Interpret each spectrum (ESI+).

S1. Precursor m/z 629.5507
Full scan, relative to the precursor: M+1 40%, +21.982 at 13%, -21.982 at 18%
55.055 <19> <C4H7+>
57.071 <26> <C4H9+>
67.055 <49> <C5H7+>
69.071 <33> <C5H9+>
71.086 <20> <C5H11+>
79.055 <17> <C6H7+>
81.071 <77> <C6H9+>
83.086 <39> <C6H11+>
85.102 <14> <C6H13+>
91.055 <9> <C7H7+>
93.070 <25> <C7H9+>
95.086 <82> <C7H11+>
97.102 <31> <C7H13+>
105.071 <8> <C8H9+>
107.086 <21> <C8H11+>
109.102 <46> <C8H13+>
111.117 <11> <C8H15+>
121.101 <23> <C9H13+>
123.117 <25> <C9H15+>
135.117 <23> <C10H15+>
137.133 <10> <C10H17+>
149.133 <10> <C11H17+>
163.149 <11> <C12H19+>
214.752 <15>
214.784 <13>
214.804 <10>
293.286 <10> <C20H37O+>
629.551 <100> <C41H73O4+ (precursor)>
Annotation?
Best ion formula, uncertain: C41H73O4+. Confidence 0.74. Elutes at 14.9 min.

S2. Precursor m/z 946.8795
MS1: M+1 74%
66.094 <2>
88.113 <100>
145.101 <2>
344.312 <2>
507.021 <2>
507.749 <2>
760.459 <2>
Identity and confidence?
Best ion formula, uncertain: C60H116NO6+. Confidence 0.72. Elutes at 14.7 min.

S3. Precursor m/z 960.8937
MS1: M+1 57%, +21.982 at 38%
81.070 <3>
83.086 <2>
85.102 <5> <C6H13+>
93.070 <2>
95.086 <4>
102.128 <100>
302.159 <8>
421.423 <2>
468.416 <2>
571.757 <2>
599.503 <3>
668.514 <2>
712.631 <3>
Annotation?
Best ion formula, uncertain: C61H118NO6+. Confidence 0.59. Elutes at 14.8 min.

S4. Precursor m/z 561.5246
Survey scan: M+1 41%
55.055 <6> <C4H7+>
57.034 <40> <C3H5O+>
57.071 <100> <C4H9+>
60.933 <2>
61.002 <4>
67.055 <10> <C5H7+>
69.070 <12> <C5H9+>
71.086 <87> <C5H11+>
81.070 <16> <C6H9+>
83.086 <10> <C6H11+>
85.102 <65> <C6H13+>
95.086 <16> <C7H11+>
97.101 <10> <C7H13+>
99.117 <8> <C7H15+>
109.101 <9> <C8H13+>
113.132 <4>
114.923 <3>
123.117 <3>
137.175 <2>
182.064 <3>
214.949 <9>
214.984 <5>
302.153 <5>
561.519 <12>
Annotation?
Best ion formula, uncertain: C37H69O3+. This scan alone may not settle the call. Confidence 0.69. Elutes at 14.9 min.
Chance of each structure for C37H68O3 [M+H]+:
- CC(C)CCCCCCCCCCCOCC(CO)OCCCCCCCCC1CCC2C(C1)C1C3CCC3C21 (0.04)
- CCCCCCCCCCCCCCOCC(CO)OCCCCCCCCC1CCC2C3C=CCCC3C2C1 (0.04)
- CCCCCCCCCCCCCCOCC(CO)OCCCCCCCCC1CCC2C(C1)C1C3CCC3C21 (0.03)
- CC(C)CCCCCCCCCCCOCC(CO)OCCCCCCCCC1CCC2C3C=CCCC3C2C1 (0.03)
- something else (0.86)

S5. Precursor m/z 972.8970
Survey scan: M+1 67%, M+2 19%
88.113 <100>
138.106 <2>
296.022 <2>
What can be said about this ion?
Best ion formula, uncertain: C62H118NO6+. Likely class: Glycerolipids. Confidence 0.81. Elutes at 14.8 min.

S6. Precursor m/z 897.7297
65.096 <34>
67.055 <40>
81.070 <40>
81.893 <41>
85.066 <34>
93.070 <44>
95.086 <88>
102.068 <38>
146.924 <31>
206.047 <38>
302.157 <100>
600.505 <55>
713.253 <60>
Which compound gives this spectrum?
Best ion formula, uncertain: C55H102KO6+. Another ion of the same compound would help confirm this. Elutes at 14.7 min.

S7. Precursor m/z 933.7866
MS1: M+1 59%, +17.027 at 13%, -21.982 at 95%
67.055 <3> <C5H7+>
69.070 <2> <C5H9+>
71.086 <1> <C5H11+>
74.097 <3>
81.070 <4> <C6H9+>
83.086 <2> <C6H11+>
93.071 <1> <C7H9+>
95.086 <4> <C7H11+>
97.101 <1> <C7H13+>
109.102 <2> <C8H13+>
121.101 <1> <C9H13+>
147.117 <1> <C11H15+>
175.149 <1> <C13H19+>
263.231 <1>
472.049 <1>
599.509 <1> <C39H67O4+>
601.515 <3>
621.487 <3> <C39H66NaO4+>
623.501 <4> <C39H68NaO4+>
625.519 <3>
627.532 <1> <C39H72NaO4+>
629.549 <2> <C39H74NaO4+>
631.569 <5> <C41H75O4+>
651.535 <7>
653.545 <8>
703.537 <1>
933.788 <100> <C59H106NaO6+ (precursor)>
What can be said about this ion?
Best ion formula, uncertain: C59H106NaO6+. Confidence 0.50. Elutes at 14.7 min.

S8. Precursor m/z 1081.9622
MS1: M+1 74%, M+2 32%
86.097 <9> <C5H12N+>
104.107 <1>
125.000 <5> <C2H6O4P+>
184.074 <100> <C5H15NO4P+>
214.757 <2>
214.779 <2>
Best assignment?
Best ion formula, uncertain: C65H130N2O7P+. Confidence 0.71. Elutes at 14.9 min.

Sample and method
Source: Mus musculus
Instrument: Thermo Q Exactive HF-X Orbitrap
Study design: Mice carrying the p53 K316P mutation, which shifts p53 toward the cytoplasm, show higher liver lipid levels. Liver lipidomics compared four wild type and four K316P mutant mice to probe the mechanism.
Strain: C57BL/6J
Genotype: wild type
Extract: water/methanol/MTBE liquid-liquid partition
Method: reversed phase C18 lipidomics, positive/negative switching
Material: liver
Study: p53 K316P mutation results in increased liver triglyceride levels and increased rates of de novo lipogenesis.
